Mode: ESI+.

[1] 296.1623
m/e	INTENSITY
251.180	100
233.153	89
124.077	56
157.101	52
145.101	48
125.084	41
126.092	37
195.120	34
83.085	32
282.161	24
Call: By mass alone: 157.101 C12H13+, 145.101 C11H13+, 126.092 C7H12NO+, 83.085 C6H11+. No formula scored well. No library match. RT 202 s.

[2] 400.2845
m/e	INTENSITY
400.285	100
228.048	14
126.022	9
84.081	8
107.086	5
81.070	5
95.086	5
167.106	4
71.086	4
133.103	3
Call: Ion formula probably C25H38NO3+. Another ion of the same compound would help confirm this. RT 207 s.

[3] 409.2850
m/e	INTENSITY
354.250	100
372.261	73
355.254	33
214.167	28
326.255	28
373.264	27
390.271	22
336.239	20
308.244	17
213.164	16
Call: No formula scored well. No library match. RT 246 s.

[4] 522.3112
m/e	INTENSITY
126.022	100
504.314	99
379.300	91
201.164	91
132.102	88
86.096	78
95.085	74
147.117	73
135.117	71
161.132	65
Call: By mass alone: 161.132 C12H17+, 147.117 C11H15+, 135.117 C10H15+, 95.085 C7H11+, 86.096 C5H12N+. No formula scored well. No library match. RT 279 s.

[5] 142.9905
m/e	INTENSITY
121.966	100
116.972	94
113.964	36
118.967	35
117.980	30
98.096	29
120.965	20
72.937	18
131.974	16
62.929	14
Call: No formula scored well. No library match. RT 468 s.

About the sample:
Species: Mus musculus
Mass spectrometer: Q-Exactive
Preparation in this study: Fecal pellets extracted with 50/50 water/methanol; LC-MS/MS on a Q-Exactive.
Run details: genotype: LDLR knockout; extract: 50/50 water/methanol; time: collection 6; material: feces; latitude and longitude as deposited: 32.84 N, 117.26 W; cage: 11; medium: high-fat diet; setting: On counter; dose: 4 weeks; treatment: room air control
Title: Mouse Fecal Metabolites
